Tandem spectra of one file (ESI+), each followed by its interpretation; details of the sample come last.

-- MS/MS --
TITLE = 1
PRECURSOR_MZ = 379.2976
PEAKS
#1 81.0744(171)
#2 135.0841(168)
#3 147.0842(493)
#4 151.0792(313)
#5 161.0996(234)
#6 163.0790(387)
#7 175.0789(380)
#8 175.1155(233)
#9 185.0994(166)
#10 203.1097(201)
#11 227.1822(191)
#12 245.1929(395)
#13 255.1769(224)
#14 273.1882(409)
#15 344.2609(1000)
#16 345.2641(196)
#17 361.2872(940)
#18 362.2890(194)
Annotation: Tentative composition C22H39N2O3+. This scan alone may not settle the call. Much of the strong signal is not assigned to this ion. RT 302 s.

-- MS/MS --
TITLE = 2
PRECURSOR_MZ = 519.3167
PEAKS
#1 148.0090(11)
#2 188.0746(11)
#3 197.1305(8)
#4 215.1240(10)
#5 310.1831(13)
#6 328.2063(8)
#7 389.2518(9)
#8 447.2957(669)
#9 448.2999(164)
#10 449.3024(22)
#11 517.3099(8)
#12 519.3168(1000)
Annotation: Ion C24H48NaO10+, likely [M+Na]+ of C24H48O10; structure open. This scan alone may not settle the call. Estimated probability 0.79. RT 305 s.
Possible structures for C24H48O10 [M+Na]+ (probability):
  CC(O)COC(C)COC(C)COC(C)COC(C)COC(C)COC(C)COCCC(=O)O: 16%
  CC(O)COC(C)COC(C)COC(C)COC(C)COC(C)COC(C)COC(C)C(=O)O (in silico): 3%
  none of these: 81%

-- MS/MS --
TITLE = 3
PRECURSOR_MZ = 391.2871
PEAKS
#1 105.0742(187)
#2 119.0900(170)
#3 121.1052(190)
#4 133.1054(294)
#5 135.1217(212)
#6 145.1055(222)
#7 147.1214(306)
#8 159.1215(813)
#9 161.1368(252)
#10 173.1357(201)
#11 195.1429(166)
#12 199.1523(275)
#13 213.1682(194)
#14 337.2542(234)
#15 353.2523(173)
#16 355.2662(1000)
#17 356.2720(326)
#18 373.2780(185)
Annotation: The ion is C24H39O4+. This scan alone may not settle the call. Much of the strong signal is not assigned to this ion. RT 306 s.

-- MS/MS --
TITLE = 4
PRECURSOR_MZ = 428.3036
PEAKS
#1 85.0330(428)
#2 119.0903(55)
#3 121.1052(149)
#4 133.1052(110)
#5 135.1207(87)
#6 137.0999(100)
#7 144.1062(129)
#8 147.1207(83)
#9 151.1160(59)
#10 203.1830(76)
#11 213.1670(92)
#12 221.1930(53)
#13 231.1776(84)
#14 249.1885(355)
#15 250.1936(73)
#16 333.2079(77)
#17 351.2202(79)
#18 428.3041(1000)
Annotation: Tentative composition C23H42NO6+. This scan alone may not settle the call. RT 307 s.

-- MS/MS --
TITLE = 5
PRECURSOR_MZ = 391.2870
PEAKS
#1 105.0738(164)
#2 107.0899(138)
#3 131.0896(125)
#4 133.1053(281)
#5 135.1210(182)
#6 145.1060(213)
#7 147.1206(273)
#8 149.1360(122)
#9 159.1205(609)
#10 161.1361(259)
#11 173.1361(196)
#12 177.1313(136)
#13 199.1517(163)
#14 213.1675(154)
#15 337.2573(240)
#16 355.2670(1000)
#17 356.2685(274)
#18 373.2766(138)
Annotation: The ion is C24H39O4+. This scan alone may not settle the call. Much of the strong signal is not assigned to this ion. RT 308 s.

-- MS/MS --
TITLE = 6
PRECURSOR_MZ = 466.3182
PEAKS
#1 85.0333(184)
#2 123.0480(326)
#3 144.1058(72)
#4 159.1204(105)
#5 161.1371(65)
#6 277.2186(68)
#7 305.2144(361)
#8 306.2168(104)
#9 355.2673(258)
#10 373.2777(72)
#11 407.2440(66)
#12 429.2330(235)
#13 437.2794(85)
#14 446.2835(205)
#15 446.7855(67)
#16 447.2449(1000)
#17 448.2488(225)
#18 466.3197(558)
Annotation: Tentative composition C26H44NO6+. This scan alone may not settle the call. Much of the strong signal is not assigned to this ion. RT 308 s.

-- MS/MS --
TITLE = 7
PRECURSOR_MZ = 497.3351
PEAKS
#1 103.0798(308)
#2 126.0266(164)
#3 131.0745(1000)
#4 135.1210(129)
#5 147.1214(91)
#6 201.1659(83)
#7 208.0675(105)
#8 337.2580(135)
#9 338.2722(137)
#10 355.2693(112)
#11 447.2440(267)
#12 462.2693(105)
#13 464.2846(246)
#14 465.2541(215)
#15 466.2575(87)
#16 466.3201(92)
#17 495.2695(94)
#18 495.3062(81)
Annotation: Tentative composition C24H49O10+. This ion alone may not settle the call. Much of the strong signal is not assigned to this ion. RT 309 s.

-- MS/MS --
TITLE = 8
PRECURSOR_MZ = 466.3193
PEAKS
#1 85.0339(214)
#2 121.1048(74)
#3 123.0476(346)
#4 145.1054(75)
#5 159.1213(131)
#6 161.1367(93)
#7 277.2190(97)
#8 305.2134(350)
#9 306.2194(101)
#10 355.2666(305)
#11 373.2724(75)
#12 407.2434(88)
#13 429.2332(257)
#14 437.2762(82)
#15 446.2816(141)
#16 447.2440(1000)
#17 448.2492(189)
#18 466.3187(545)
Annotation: Tentative composition C26H44NO6+. This scan alone may not settle the call. Much of the strong signal is not assigned to this ion. RT 309 s.

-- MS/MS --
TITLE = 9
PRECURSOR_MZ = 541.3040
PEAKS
#1 116.0759(135)
#2 120.0853(141)
#3 122.0643(53)
#4 138.0953(538)
#5 139.0979(65)
#6 140.1112(65)
#7 207.1525(154)
#8 235.1474(83)
#9 251.1785(1000) C14H23N2O2+
#10 252.1817(170)
#11 263.1425(215)
#12 279.1730(525) C15H23N2O3+
#13 280.1756(84)
#14 426.2422(209) C24H32N3O4+
#15 427.2437(57)
#16 466.3163(97)
#17 538.2552(77)
#18 541.3013(404) precursor
Annotation: Ion C29H41N4O6+, likely [M+H]+ of C29H40N4O6; structure open. Estimated probability 0.72. RT 311 s.

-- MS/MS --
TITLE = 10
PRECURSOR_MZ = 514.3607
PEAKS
#1 103.0801(29)
#2 112.1168(26)
#3 116.0743(14)
#4 117.0957(16)
#5 131.0740(169)
#6 146.1005(14)
#7 188.0752(15)
#8 259.1843(88)
#9 260.1884(16)
#10 287.1792(31)
#11 389.1722(25)
#12 389.2527(13)
#13 413.2683(22)
#14 414.2729(12)
#15 445.2820(27)
#16 447.2955(1000) C23H43O8+ (CH9NO2 lost)
#17 448.3023(14)
#18 465.2598(12)
Annotation: Ion C24H52NO10+, likely [M+NH4]+ of C24H48O10; structure open. This scan alone may not settle the call. Estimated probability 0.70. RT 311 s.
Possible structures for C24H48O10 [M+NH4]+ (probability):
  CC(O)COC(C)COC(C)COC(C)COC(C)COC(C)COC(C)COC(C)C(=O)O (in silico): 12%
  none of these: 88%

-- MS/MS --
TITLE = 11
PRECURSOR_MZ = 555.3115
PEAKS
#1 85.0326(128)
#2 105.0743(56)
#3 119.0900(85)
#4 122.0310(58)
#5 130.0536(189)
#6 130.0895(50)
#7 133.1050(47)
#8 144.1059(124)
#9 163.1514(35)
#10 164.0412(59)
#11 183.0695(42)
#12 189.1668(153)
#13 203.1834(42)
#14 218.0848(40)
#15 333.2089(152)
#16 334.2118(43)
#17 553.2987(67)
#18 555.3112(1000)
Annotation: Not annotated. RT 317 s.

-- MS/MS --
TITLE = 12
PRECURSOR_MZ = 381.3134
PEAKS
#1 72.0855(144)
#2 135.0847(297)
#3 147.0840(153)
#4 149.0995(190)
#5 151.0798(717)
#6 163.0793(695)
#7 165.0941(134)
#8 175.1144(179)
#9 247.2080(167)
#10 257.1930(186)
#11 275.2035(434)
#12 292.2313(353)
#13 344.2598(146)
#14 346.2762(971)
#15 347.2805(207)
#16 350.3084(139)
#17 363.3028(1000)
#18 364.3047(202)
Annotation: Tentative composition C22H41N2O3+. This scan alone may not settle the call. Much of the strong signal is not assigned to this ion. RT 318 s.

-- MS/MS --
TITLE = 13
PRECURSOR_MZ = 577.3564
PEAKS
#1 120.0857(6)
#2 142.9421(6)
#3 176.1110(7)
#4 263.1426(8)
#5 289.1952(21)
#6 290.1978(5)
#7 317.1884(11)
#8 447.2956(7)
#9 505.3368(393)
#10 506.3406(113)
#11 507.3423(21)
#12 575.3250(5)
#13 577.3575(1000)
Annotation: Ion C27H54NaO11+, likely [M+Na]+ of C27H54O11; structure open. This ion alone may not settle the call. Estimated probability 0.79. RT 325 s.

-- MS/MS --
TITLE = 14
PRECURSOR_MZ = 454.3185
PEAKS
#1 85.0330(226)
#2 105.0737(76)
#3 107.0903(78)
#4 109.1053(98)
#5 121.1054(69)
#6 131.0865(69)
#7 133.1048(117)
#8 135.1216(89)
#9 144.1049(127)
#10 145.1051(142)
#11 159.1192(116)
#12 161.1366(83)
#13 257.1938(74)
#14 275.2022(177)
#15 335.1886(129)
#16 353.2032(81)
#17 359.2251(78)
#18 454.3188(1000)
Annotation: Tentative composition C25H44NO6+. This scan alone may not settle the call. RT 325 s.

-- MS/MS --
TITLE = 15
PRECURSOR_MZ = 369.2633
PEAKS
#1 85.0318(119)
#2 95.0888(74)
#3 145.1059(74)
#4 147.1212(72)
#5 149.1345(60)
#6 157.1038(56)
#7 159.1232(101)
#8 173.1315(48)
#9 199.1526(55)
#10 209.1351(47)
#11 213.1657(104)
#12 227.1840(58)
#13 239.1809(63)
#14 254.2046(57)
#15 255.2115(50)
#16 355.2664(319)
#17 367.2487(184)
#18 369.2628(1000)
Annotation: No annotation. RT 327 s.

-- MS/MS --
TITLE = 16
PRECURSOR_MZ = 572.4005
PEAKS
#1 103.0796(64)
#2 117.0946(25)
#3 131.0742(342)
#4 132.0774(19)
#5 142.9416(43)
#6 175.1350(22)
#7 189.1145(28)
#8 389.2561(17)
#9 453.3010(17)
#10 455.3134(19)
#11 471.2785(33)
#12 472.2773(26)
#13 489.2888(41)
#14 490.2926(18)
#15 505.3361(1000) C26H49O9+ (CH9NO2 lost)
#16 506.3391(27)
#17 569.2500(32)
#18 570.2565(21)
Annotation: Tentative composition C27H58NO11+. Likely class: Organooxygen compounds. This scan alone may not settle the call. Estimated probability 0.87. RT 329 s.

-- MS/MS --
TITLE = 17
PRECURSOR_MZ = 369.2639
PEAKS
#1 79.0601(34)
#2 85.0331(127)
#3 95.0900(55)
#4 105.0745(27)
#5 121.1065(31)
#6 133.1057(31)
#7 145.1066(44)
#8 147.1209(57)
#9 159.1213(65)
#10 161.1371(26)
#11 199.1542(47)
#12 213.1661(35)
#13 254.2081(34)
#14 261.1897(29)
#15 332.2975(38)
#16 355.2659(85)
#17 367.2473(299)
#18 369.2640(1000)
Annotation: Tentative composition C21H37O5+. This ion alone may not settle the call. RT 330 s.

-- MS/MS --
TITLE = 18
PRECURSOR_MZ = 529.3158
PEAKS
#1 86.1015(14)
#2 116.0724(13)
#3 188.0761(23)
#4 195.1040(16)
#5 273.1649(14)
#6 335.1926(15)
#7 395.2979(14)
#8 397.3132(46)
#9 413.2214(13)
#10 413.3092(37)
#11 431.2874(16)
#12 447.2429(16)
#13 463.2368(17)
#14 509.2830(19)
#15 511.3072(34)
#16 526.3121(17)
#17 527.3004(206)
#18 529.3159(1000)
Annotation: Tentative composition C29H46NaO7+. This scan alone may not settle the call. RT 331 s.

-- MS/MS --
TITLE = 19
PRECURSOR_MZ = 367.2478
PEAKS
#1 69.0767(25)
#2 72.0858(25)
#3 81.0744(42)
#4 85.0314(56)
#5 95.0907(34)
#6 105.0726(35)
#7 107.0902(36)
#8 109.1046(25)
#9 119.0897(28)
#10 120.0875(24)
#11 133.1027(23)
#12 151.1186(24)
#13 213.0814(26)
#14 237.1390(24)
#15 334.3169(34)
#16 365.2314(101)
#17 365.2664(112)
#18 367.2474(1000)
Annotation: Tentative composition C19H36NaO5+. This ion alone may not settle the call. RT 333 s.

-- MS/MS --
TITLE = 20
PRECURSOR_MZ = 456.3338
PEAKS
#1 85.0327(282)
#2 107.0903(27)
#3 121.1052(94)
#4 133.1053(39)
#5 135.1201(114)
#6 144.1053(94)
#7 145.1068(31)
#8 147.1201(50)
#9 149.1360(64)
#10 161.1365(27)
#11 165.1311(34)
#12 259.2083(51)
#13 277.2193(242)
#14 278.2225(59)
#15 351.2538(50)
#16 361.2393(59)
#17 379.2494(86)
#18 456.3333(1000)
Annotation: Tentative composition C25H46NO6+. RT 333 s.

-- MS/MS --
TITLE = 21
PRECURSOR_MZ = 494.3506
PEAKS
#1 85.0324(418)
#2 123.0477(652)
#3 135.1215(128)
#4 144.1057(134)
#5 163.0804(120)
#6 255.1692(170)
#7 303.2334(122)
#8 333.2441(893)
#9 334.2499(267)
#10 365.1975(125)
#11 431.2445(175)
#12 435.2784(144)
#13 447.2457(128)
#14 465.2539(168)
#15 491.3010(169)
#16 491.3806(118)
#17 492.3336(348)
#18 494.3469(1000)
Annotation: Tentative composition C28H48NO6+. RT 337 s.

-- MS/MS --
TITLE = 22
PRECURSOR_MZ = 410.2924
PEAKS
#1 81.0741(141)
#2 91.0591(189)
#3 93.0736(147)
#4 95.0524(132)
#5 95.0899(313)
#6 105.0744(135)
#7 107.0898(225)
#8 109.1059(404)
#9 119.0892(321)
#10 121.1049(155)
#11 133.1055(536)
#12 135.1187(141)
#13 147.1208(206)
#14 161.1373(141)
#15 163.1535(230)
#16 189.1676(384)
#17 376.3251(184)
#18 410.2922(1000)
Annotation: Tentative composition C23H40NO5+. This scan alone may not settle the call. Much of the strong signal is not assigned to this ion. RT 338 s.

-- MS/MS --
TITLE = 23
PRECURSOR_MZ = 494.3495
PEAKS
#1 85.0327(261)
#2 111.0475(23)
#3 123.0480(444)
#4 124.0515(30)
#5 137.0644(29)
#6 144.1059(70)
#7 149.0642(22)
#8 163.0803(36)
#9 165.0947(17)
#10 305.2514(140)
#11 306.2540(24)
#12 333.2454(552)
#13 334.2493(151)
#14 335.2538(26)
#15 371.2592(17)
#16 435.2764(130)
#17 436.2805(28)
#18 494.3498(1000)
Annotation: Tentative composition C28H48NO6+. This scan alone may not settle the call. RT 340 s.

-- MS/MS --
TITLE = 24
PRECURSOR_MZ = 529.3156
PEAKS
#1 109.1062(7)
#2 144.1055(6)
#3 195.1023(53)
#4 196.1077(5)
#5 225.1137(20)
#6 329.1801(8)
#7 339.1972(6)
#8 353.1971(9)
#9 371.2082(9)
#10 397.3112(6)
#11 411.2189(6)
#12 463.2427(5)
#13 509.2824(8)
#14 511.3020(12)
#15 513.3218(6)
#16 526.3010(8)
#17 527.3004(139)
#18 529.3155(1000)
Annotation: Tentative composition C29H46NaO7+. This scan alone may not settle the call. RT 341 s.

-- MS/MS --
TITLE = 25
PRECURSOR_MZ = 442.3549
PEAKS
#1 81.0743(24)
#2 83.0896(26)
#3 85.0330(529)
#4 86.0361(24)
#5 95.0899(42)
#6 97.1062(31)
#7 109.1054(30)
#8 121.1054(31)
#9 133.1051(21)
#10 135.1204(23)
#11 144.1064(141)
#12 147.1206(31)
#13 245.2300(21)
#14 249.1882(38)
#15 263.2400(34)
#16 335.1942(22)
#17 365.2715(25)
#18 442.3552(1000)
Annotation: Tentative composition C25H48NO5+. RT 342 s.

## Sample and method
Sample origin: Mus musculus
Acquired on: impact
Sample metadata: material: feces; latitude and longitude as deposited: 32.84 N, 117.26 W; extract: 50% methanol; treatment: uninfected control; time: day 14 post-infection; method: LC-MS C18 positive ESI, maXis Impact; infection phase: post; health: healthy
